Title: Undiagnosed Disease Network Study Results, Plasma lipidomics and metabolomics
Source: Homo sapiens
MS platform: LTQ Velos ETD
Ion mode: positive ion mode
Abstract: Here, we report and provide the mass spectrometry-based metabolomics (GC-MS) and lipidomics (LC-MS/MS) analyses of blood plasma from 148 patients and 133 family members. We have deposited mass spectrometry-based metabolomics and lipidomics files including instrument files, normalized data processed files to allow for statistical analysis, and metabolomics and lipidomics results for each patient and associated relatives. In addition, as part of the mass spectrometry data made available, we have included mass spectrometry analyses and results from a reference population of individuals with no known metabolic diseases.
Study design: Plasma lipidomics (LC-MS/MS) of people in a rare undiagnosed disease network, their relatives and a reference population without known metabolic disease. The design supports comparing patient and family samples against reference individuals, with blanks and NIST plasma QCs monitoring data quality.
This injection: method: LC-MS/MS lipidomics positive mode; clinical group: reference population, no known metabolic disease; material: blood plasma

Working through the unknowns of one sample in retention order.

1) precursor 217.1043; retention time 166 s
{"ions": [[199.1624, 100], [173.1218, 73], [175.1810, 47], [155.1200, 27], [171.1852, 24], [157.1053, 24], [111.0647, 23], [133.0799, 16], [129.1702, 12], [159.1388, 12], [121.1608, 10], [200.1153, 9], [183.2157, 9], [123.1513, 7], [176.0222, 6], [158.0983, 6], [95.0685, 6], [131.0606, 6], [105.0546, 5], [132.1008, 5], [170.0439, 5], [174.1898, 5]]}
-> Small ions: 105.0546 C4H9O3+.

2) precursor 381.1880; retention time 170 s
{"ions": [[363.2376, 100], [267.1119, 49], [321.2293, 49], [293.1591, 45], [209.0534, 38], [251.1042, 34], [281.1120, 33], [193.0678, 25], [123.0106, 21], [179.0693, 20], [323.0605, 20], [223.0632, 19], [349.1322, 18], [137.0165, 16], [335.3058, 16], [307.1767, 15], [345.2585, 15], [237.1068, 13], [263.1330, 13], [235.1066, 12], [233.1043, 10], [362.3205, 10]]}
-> Best ion formula, uncertain: C18H30NaO7+. This scan alone may not settle the call. Much of the strong signal is not assigned to this ion.

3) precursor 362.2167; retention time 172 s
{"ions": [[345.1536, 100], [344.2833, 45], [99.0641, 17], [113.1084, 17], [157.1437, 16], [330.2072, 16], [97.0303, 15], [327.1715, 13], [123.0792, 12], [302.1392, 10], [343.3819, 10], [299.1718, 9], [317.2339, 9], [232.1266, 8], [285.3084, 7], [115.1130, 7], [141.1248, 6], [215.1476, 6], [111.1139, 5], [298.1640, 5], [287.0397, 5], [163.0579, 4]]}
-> Best ion formula, uncertain: C17H32NO7+. This scan alone may not settle the call. Much of the strong signal is not assigned to this ion.

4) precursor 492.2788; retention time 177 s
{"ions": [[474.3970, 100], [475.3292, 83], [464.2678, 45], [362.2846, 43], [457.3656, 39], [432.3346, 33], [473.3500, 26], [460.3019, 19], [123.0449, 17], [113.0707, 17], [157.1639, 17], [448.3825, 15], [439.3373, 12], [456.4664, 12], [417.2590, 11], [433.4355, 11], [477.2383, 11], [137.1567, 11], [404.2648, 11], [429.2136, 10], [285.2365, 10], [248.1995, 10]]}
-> Composition C23H42NO10+; not identified further. This scan alone may not settle the call. Much of the strong signal is not assigned to this ion.

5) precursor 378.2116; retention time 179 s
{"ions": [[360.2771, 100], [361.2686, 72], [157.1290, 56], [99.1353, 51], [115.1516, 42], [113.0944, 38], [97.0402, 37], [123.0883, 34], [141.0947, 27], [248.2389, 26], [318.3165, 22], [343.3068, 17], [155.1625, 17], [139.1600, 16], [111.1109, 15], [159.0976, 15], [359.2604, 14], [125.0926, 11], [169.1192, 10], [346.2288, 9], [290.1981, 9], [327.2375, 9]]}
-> Best ion formula, uncertain: C17H32NO8+. This scan alone may not settle the call. Much of the strong signal is not assigned to this ion.

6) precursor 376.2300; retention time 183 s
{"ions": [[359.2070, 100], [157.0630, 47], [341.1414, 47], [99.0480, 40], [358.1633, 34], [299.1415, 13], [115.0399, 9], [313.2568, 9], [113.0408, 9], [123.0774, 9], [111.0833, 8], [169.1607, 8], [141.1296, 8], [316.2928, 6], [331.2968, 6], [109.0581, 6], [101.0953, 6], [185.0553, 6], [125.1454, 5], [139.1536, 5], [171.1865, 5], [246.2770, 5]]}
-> Best ion formula, uncertain: C18H34NO7+. This scan alone may not settle the call. Much of the strong signal is not assigned to this ion.

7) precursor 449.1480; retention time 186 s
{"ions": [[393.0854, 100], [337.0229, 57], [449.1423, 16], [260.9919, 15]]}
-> Formula candidates: C20H25N4O6S+, score 0.68. If right, neutral C20H24N4O6S, [M+H]+. Assuming C20H25N4O6S+: fragment formulas: 393.0854 C16H17N4O6S+, 337.0229 C12H9N4O6S+, 260.9919 C6H5N4O6S+. Neutral losses: C4H8 to 393.0854.

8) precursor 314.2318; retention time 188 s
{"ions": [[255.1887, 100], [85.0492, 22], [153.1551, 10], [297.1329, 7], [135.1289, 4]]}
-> Best ion formula, uncertain: C17H32NO4+. This scan alone may not settle the call. Much of the strong signal is not assigned to this ion.

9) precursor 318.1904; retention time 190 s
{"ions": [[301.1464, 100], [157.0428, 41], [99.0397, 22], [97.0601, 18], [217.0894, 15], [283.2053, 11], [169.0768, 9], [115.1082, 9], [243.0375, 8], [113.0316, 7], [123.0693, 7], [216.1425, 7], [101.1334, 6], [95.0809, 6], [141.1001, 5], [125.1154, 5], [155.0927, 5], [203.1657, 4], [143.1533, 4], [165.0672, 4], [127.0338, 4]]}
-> Composition C15H28NO6+; not identified further. This scan alone may not settle the call. Much of the strong signal is not assigned to this ion.

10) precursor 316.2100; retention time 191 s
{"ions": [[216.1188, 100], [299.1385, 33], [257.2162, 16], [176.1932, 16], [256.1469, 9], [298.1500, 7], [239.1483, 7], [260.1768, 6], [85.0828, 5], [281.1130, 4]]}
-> Best ion formula, uncertain: C16H30NO5+. This scan alone may not settle the call. Much of the strong signal is not assigned to this ion.

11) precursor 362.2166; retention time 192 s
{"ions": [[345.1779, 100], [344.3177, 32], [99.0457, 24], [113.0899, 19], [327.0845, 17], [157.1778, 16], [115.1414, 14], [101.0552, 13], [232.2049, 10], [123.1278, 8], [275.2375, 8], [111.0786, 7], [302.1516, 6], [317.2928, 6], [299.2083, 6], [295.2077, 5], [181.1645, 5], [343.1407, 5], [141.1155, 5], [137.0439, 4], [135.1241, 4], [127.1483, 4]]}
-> Composition C17H32NO7+; not identified further. This scan alone may not settle the call.

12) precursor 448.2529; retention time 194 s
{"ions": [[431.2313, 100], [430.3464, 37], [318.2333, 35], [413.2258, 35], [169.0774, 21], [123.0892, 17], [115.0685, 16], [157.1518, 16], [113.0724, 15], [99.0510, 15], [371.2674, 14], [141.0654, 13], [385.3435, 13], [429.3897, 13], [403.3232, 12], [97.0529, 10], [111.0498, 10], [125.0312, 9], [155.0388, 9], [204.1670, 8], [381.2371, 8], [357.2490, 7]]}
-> Best ion formula, uncertain: C21H38NO9+. This scan alone may not settle the call. Much of the strong signal is not assigned to this ion.

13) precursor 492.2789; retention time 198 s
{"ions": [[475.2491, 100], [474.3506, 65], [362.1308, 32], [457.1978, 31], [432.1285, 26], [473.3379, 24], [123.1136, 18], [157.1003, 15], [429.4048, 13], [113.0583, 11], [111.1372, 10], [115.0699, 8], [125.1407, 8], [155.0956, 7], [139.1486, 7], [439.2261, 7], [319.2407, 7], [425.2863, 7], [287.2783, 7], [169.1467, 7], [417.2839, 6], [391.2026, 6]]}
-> Composition C23H42NO10+; not identified further. This scan alone may not settle the call.

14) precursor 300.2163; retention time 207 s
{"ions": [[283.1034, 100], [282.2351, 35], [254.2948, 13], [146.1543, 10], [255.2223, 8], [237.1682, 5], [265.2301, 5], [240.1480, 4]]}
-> Best ion formula, uncertain: C16H30NO4+. This scan alone may not settle the call.

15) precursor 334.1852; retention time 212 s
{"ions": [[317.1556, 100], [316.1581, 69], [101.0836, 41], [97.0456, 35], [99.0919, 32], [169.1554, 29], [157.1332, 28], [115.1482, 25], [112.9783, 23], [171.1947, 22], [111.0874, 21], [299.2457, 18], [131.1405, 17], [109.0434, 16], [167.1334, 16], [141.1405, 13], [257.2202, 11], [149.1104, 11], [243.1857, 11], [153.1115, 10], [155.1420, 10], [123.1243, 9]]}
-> Composition C15H28NO7+; not identified further. This scan alone may not settle the call. Much of the strong signal is not assigned to this ion.

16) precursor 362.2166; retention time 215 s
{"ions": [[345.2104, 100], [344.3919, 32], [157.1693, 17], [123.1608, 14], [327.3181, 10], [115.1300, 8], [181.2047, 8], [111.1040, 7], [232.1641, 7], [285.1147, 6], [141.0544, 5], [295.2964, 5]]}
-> Composition C17H32NO7+; not identified further. This scan alone may not settle the call. Much of the strong signal is not assigned to this ion.

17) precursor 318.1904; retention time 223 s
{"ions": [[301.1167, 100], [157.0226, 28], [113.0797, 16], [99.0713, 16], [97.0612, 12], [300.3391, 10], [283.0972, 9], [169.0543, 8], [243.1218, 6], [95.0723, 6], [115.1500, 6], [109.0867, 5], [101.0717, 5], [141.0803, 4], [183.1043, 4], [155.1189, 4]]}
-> Composition C15H28NO6+; not identified further. This scan alone may not settle the call. Much of the strong signal is not assigned to this ion.

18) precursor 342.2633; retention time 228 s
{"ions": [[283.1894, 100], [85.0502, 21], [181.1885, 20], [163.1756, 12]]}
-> Best ion formula, uncertain: C19H36NO4+.
Fragment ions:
  m/z 283.1894 C16H27O4+ loss of C3H9N

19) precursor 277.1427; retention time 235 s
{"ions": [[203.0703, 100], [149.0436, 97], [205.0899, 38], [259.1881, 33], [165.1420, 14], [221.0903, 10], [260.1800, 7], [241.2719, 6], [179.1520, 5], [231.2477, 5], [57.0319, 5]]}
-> Composition C16H21O4+; not identified further. This scan alone may not settle the call. Much of the strong signal is not assigned to this ion.

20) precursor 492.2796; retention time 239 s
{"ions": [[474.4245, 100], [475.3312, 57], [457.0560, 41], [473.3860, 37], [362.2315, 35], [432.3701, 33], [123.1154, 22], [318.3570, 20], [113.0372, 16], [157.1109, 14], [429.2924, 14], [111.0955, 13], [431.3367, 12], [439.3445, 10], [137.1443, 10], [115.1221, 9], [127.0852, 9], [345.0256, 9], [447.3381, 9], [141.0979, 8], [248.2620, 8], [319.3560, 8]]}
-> Composition C23H42NO10+; not identified further. This scan alone may not settle the call. Much of the strong signal is not assigned to this ion.

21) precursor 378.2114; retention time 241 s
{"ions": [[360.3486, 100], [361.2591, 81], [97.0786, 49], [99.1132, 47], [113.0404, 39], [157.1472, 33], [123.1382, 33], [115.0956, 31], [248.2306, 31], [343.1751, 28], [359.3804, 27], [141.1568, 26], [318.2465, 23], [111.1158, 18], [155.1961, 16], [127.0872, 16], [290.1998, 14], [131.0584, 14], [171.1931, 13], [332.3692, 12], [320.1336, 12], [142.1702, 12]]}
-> Best ion formula, uncertain: C17H32NO8+. This scan alone may not settle the call. Much of the strong signal is not assigned to this ion.

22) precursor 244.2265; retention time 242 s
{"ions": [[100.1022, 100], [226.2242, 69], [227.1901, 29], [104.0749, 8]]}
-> Best ion formula, uncertain: C14H30NO2+. Much of the strong signal is not assigned to this ion.
